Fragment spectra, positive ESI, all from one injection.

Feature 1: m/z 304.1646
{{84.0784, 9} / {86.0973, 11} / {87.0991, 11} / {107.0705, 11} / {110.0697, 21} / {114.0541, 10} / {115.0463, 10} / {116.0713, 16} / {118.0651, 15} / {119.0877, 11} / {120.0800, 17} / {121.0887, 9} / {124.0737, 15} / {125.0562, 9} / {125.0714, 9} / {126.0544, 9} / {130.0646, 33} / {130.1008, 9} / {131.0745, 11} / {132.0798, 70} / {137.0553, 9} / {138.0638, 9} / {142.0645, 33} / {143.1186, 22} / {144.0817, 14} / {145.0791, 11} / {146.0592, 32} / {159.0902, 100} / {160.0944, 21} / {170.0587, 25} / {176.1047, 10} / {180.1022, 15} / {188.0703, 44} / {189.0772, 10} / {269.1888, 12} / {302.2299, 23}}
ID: Likely formula C16H21N3O3 ([M+H]+, ion C16H22N3O3+). Likely class: Carboxylic acids and derivatives. Elutes at 114 s.
Possible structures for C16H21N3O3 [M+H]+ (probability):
15% tryptophylvaline, CC(C)C(NC(=O)C(N)Cc1c[nH]c2ccccc12)C(=O)O
10% 2-(2-aminopentanoylamino)-3-(1H-indol-3-yl)propanoic acid, CCCC(N)C(=O)NC(Cc1c[nH]c2ccccc12)C(=O)O
8% Val-trp, CC(C)C(N)C(=O)NC(Cc1c[nH]c2ccccc12)C(=O)O
67% none of these
Peaks:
m/z 189.0772 C11H11NO2+•
m/z 188.0703 C11H10NO2+
m/z 180.1022 C10H14NO2+
m/z 170.0587 C11H8NO+
m/z 159.0902 C10H11N2+
m/z 146.0592 C9H8NO+
m/z 142.0645 C10H8N+
m/z 132.0798 C9H10N+
m/z 130.0646 C9H8N+
m/z 126.0544 C6H8NO2+
m/z 125.0714 C6H9N2O+
m/z 120.0800 C8H10N+
m/z 118.0651 C8H8N+
m/z 114.0541 C5H8NO2+
m/z 107.0705 C4H11O3+

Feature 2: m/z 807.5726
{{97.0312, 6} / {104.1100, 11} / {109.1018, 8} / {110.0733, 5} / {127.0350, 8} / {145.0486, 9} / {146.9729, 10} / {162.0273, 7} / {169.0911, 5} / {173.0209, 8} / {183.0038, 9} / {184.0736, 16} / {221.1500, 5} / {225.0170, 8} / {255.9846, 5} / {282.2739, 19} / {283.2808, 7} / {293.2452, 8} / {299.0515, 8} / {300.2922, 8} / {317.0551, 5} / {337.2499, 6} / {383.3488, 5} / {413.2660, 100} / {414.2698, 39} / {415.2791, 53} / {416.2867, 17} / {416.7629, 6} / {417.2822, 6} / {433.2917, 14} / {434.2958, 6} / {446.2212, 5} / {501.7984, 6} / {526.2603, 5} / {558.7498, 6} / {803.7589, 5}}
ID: Best ion formula, uncertain: C48H80NaO8+. Elutes at 198 s.
Peaks:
m/z 416.2867 C24H41NaO4+•
m/z 415.2791 C24H40NaO4+
m/z 383.3488 C24H47O3+
m/z 299.0515 C14H12NaO6+
m/z 221.1500 C12H22NaO2+
m/z 173.0209 C8H6NaO3+
m/z 145.0486 C6H9O4+

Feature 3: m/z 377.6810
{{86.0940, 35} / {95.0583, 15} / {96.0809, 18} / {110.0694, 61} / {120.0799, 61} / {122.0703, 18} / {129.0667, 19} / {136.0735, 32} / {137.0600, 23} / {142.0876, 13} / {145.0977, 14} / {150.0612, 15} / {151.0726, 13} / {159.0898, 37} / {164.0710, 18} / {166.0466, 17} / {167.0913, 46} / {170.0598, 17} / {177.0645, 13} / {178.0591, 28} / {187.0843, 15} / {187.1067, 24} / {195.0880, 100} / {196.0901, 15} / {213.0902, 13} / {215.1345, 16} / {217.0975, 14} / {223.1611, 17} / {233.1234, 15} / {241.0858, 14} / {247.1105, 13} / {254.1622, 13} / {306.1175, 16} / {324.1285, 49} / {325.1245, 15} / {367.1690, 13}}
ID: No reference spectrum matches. No confident formula. Fragments with one fitting formula: 137.0600 C8H9O2+, 122.0703 C6H8N3+, 120.0799 C8H10N+, 96.0809 C6H10N+. Possible markers: 120.0799 (phenylalanine immonium). Elutes at 115 s.

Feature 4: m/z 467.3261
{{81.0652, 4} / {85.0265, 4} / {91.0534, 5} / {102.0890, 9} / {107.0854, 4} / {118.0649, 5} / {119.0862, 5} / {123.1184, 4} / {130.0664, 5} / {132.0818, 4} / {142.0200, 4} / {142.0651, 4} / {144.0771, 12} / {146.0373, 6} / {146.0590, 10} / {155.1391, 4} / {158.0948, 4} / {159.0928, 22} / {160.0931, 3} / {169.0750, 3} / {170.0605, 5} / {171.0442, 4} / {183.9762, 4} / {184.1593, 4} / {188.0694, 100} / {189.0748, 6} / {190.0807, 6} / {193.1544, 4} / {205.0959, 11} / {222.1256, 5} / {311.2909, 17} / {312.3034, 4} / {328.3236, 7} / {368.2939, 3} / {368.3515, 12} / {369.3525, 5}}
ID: Likely the lipid FA 18:2 amide of tryptophan (C29H42N2O3, [M+H]+). A better scan would help confirm this. Elutes at 316 s.
Peaks:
m/z 205.0959 C11H13N2O2+
m/z 188.0694 C11H10NO2+
m/z 146.0590 C9H8NO+
m/z 142.0651 C10H8N+
m/z 118.0649 C8H8N+
m/z 91.0534 C7H7+

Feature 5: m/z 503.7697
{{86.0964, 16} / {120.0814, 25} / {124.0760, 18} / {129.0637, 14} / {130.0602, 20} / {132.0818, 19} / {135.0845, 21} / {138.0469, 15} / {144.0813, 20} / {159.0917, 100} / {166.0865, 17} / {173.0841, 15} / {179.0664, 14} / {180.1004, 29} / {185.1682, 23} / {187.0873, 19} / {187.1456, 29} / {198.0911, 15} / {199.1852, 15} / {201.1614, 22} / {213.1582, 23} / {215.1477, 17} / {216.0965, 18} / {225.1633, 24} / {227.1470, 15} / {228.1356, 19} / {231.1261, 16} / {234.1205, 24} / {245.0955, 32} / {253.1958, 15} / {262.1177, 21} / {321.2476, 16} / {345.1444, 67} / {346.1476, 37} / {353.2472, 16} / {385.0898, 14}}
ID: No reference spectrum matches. No confident formula. Fragments with one fitting formula: 124.0760 C7H10NO+, 86.0964 C5H12N+. Possible markers: 86.0964 (leucine or isoleucine immonium). Elutes at 134 s.

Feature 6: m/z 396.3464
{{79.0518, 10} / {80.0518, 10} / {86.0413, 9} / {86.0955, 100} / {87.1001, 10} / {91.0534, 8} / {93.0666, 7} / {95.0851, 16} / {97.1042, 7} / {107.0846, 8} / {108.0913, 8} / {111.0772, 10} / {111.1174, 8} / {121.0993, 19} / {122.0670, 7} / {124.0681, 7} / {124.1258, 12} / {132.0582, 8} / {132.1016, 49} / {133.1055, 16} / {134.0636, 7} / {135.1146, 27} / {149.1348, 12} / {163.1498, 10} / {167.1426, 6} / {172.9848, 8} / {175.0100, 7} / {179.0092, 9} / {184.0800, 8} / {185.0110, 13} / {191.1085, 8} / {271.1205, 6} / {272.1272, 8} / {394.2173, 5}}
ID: Likely the lipid FA 18:1 amide of leucine (C24H45NO3, [M+H]+). Elutes at 365 s.
Peaks:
m/z 167.1426 C11H19O+
m/z 132.1016 C6H14NO2+
m/z 107.0846 C8H11+
m/z 95.0851 C7H11+
m/z 91.0534 C7H7+
m/z 86.0955 C5H12N+

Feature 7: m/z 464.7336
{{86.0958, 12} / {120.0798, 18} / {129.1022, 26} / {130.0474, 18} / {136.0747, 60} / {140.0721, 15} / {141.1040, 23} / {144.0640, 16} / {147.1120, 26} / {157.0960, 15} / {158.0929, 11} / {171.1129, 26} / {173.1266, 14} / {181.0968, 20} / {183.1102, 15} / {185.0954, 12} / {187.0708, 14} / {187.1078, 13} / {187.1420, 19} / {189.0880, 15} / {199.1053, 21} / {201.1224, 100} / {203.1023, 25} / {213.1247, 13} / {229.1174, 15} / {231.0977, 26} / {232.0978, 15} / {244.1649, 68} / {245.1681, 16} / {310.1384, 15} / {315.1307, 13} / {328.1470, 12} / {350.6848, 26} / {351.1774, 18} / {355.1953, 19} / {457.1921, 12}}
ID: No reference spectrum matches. No confident formula. Fragments with one fitting formula: 147.1120 C6H15N2O2+, 129.1022 C6H13N2O+, 120.0798 C8H10N+, 86.0958 C5H12N+. Possible markers: 120.0798 (phenylalanine immonium). Elutes at 105 s.

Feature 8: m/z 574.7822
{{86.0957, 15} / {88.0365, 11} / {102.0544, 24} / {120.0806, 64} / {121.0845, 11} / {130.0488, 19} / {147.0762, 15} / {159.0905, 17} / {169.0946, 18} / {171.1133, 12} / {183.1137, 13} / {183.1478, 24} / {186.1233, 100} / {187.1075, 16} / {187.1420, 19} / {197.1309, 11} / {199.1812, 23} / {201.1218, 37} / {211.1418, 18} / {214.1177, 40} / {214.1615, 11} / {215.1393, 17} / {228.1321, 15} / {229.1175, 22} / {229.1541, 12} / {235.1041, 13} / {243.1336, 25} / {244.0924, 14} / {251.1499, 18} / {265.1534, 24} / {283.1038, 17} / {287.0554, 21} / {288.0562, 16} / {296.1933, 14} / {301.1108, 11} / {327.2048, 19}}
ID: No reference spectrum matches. No confident formula. Fragments with one fitting formula: 159.0905 C10H11N2+, 130.0488 C5H8NO3+, 120.0806 C8H10N+, 102.0544 C4H8NO2+, 86.0957 C5H12N+. Possible markers: 159.0905 (tryptophan immonium), 120.0806 (phenylalanine immonium), 86.0957 (leucine or isoleucine immonium). Elutes at 121 s.

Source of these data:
Species: Mus musculus
MS platform: impact
Genotype: ApoE knockout
Material: feces
Data set: ApoE-Knockout Mice Hypoxia Antibiotics
